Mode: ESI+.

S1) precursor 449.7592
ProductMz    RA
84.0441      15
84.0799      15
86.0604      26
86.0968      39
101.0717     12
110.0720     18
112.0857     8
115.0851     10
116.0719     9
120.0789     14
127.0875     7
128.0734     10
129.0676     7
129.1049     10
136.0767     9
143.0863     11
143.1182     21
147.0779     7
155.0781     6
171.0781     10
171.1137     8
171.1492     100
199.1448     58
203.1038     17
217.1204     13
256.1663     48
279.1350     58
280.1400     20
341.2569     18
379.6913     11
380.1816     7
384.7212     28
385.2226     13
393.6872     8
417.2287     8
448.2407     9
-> Low-mass fragments fit 143.0863 C11H11+, 136.0767 C8H10NO+, 116.0719 C5H10NO2+, 101.0717 C4H9N2O+, 86.0968 C5H12N+, 86.0604 C4H8NO+, 84.0799 C5H10N+. Commonly read as 86.0968 (leucine or isoleucine immonium), 84.0799 (lysine or pipecolate immonium), though other structures fit. No formula scored well. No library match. RT = 135 s

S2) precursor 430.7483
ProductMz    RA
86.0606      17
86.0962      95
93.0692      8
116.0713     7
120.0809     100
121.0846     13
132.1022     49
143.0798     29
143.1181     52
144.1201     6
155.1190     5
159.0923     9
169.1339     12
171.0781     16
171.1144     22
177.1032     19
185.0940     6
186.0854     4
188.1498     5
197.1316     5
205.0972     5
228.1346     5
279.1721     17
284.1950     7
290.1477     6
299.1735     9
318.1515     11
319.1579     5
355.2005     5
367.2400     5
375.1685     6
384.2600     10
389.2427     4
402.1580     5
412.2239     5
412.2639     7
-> Low-mass fragments fit 120.0809 C8H10N+, 116.0713 C5H10NO2+, 86.0962 C5H12N+, 86.0606 C4H8NO+. Commonly read as 120.0809 (phenylalanine immonium), 86.0962 (leucine or isoleucine immonium), though other structures fit. No formula scored well. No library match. RT = 170 s

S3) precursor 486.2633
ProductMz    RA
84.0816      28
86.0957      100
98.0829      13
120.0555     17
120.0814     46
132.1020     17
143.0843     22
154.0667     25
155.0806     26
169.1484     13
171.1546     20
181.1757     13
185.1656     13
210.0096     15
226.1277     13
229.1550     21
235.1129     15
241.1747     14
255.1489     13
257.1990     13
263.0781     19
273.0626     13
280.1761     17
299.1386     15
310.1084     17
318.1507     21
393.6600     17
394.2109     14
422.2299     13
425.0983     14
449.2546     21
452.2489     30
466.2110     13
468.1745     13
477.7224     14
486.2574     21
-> Low-mass fragments fit 120.0814 C8H10N+, 86.0957 C5H12N+, 84.0816 C5H10N+. Commonly read as 120.0814 (phenylalanine immonium), 86.0957 (leucine or isoleucine immonium), 84.0816 (lysine or pipecolate immonium), though other structures fit. No formula scored well. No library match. RT = 179 s

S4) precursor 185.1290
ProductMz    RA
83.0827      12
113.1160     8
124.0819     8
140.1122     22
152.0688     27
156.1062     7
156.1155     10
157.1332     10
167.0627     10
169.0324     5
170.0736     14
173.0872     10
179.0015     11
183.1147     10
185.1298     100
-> Tentative composition C9H17N2O2+. A better scan would help confirm this. RT = 263 s

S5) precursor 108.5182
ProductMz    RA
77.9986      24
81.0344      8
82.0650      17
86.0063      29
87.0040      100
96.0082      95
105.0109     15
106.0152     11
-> No formula scored well. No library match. RT = 635 s

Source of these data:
Organism listed for the study: Homo sapiens
Acquired on: maXis
Study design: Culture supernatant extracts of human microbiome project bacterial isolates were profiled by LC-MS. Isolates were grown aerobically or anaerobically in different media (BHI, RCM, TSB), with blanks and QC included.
Run details: strain: Actinomyces graevenitzii C83; material: culture supernatant; method: C18 reverse phase, positive ESI, maXis Impact HD; extract: SPE, 100% methanol elution; setting: anaerobic; medium: reinforced clostridial medium
Title: HMP cultures full set
Accession: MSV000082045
